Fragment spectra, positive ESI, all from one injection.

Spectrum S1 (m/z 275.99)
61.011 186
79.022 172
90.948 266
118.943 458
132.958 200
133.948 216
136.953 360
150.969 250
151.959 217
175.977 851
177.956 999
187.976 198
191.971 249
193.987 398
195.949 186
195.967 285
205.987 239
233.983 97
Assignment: Reads as inorganic or metal-containing ion. RT 1.2 min.

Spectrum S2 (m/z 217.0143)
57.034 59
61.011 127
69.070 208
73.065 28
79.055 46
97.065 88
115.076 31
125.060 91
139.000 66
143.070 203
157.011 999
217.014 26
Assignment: No formula scored well. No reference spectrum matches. RT 1.5 min.

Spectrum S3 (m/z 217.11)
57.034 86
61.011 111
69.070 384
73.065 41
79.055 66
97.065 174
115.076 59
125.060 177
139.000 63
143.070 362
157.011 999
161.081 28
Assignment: By mass alone: 97.065 C6H9O+, 79.055 C6H7+, 69.070 C5H9+, 57.034 C3H5O+. No formula scored well. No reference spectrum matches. RT 1.5 min.

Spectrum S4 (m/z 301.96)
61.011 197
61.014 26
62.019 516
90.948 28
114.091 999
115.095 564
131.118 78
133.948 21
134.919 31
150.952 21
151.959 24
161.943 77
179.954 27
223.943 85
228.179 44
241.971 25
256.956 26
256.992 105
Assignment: Reads as inorganic or metal-containing ion. This scan alone may not settle the call. RT 1.5 min.

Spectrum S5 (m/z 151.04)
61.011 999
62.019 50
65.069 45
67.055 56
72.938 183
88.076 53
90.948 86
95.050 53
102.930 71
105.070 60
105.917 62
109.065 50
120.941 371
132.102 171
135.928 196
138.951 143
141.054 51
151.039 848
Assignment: By mass alone: 95.050 C6H7O+, 88.076 C4H10NO+. No formula scored well. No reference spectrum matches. RT 1.5 min.

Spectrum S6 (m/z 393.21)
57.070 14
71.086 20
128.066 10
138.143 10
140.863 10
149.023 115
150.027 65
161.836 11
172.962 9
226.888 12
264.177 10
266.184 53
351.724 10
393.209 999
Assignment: By mass alone: 71.086 C5H11+, 57.070 C4H9+. No formula scored well. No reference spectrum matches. RT 1.6 min.

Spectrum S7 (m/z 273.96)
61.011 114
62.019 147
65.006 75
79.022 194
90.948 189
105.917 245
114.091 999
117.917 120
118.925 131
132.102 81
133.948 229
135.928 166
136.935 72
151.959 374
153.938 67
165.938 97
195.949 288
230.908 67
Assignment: Reads as inorganic or metal-containing ion. RT 1.6 min.

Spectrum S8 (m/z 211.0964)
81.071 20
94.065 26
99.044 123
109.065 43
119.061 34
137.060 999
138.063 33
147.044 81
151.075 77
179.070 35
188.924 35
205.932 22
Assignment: No formula scored well. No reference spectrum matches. RT 1.6 min.

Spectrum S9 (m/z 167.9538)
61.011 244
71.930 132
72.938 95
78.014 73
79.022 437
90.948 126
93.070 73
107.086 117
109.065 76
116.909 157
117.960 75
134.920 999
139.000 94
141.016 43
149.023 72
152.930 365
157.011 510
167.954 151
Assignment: Reads as iron adduct ion (FeC2H8O3S+). RT 1.8 min.

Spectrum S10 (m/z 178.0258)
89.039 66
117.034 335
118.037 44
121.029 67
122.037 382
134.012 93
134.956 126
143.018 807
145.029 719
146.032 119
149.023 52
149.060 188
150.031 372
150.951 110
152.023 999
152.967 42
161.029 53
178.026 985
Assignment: No formula scored well. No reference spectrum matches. RT 2.0 min.

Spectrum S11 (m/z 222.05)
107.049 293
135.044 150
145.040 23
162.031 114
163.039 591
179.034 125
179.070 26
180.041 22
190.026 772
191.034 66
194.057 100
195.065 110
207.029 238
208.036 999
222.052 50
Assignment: No formula scored well. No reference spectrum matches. RT 2.1 min.

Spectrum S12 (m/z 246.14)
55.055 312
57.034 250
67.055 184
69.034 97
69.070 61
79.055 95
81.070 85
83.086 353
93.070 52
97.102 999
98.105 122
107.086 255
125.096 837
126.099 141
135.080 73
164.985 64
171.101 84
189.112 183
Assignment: No formula scored well. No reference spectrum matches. RT 2.3 min.

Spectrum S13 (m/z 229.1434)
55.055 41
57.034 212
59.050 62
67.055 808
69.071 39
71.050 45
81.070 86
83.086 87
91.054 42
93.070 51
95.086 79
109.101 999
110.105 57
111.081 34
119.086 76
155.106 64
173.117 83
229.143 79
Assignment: By mass alone: 109.101 C8H13+, 95.086 C7H11+, 93.070 C7H9+, 83.086 C6H11+, 81.070 C6H9+, 67.055 C5H7+, 59.050 C3H7O+, 57.034 C3H5O+. No formula scored well. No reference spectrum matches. RT 2.6 min.

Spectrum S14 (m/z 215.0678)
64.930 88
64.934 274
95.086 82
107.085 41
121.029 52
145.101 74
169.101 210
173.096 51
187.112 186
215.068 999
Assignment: By mass alone: 107.085 C8H11+, 95.086 C7H11+. No formula scored well. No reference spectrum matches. RT 2.6 min.

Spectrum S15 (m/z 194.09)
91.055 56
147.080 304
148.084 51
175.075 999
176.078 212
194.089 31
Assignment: Likely formula C11H12O3 ([M+H]+, ion C11H13O3+). What was isolated is the M+1 isotope of that ion. RT 2.6 min.

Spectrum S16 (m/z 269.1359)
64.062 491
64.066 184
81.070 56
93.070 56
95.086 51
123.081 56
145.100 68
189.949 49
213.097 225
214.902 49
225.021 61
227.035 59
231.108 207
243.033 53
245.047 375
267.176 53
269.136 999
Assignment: By mass alone: 95.086 C7H11+, 93.070 C7H9+, 81.070 C6H9+. No formula scored well. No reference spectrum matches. RT 2.6 min.

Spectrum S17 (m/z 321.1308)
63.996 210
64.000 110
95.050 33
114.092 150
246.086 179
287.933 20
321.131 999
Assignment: By mass alone: 114.092 C6H12NO+, 95.050 C6H7O+. No formula scored well. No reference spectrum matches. RT 2.7 min.

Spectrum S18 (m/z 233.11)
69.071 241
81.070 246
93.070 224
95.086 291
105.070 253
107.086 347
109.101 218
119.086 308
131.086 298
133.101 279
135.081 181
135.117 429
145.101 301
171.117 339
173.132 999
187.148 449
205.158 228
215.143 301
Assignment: By mass alone: 173.132 C13H17+, 171.117 C13H15+, 131.086 C10H11+, 119.086 C9H11+, 107.086 C8H11+, 105.070 C8H9+, 95.086 C7H11+, 93.070 C7H9+, 81.070 C6H9+, 69.071 C5H9+. No formula scored well. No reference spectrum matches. RT 2.7 min.

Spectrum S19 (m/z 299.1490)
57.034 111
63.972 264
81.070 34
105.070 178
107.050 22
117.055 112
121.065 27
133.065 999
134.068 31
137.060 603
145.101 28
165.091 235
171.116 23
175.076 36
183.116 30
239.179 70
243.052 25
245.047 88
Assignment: By mass alone: 117.055 C5H9O3+, 105.070 C8H9+, 57.034 C3H5O+. No formula scored well. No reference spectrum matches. RT 2.7 min.

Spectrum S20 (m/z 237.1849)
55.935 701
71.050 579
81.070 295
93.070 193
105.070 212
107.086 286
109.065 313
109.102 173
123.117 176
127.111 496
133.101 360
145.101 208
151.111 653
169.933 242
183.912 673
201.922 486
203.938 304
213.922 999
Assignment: By mass alone: 109.102 C8H13+, 109.065 C7H9O+, 107.086 C8H11+, 105.070 C8H9+, 93.070 C7H9+, 81.070 C6H9+, 71.050 C4H7O+. No formula scored well. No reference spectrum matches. RT 2.7 min.

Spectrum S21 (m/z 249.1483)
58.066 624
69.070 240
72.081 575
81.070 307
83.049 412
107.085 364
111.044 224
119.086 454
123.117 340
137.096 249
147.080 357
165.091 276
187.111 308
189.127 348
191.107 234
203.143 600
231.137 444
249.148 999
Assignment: By mass alone: 119.086 C9H11+, 107.085 C8H11+, 83.049 C5H7O+, 81.070 C6H9+, 72.081 C4H10N+, 69.070 C5H9+, 58.066 C3H8N+. No formula scored well. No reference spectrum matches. RT 2.8 min.

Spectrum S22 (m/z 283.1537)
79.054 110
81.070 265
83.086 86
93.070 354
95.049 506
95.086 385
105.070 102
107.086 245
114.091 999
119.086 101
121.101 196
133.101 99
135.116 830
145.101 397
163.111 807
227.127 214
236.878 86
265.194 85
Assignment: By mass alone: 119.086 C9H11+, 107.086 C8H11+, 105.070 C8H9+, 95.086 C7H11+, 95.049 C6H7O+, 93.070 C7H9+, 83.086 C6H11+, 81.070 C6H9+, 79.054 C6H7+. No formula scored well. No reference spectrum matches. RT 2.8 min.

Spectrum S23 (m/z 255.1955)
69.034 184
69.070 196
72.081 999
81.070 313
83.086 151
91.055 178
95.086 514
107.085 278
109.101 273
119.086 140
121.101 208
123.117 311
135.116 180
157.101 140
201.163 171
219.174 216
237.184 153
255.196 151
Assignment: By mass alone: 109.101 C8H13+, 107.085 C8H11+, 95.086 C7H11+, 83.086 C6H11+, 81.070 C6H9+, 69.070 C5H9+, 69.034 C4H5O+. No formula scored well. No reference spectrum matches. RT 2.9 min.

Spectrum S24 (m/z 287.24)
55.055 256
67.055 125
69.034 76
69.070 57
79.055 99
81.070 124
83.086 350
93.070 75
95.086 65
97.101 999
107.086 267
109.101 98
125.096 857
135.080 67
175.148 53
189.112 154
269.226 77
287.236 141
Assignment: By mass alone: 97.101 C7H13+, 83.086 C6H11+, 81.070 C6H9+, 79.055 C6H7+, 69.070 C5H9+, 69.034 C4H5O+, 67.055 C5H7+, 55.055 C4H7+. No formula scored well. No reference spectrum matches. RT 2.9 min.

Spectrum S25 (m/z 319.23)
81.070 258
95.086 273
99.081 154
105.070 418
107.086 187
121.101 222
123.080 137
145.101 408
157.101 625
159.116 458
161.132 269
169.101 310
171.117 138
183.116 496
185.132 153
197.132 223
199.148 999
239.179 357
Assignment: By mass alone: 107.086 C8H11+, 105.070 C8H9+, 99.081 C6H11O+, 95.086 C7H11+, 81.070 C6H9+. No formula scored well. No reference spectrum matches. RT 2.9 min.

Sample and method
Species: Euphorbiaceae
Acquired on: Q-Exactive Plus
Study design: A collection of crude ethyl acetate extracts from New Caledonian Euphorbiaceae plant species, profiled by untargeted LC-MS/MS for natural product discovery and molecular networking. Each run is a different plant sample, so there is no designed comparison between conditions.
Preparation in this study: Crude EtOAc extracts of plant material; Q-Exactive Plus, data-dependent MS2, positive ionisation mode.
Extract: ethyl acetate
Setting: New Caledonia
Material: plant crude extract
Method: Q-Exactive Plus, ddMS2, positive mode
Data set: New Caledonian Euphorbiaceae part1
Tags: euphorbiaceae, new-caledonia
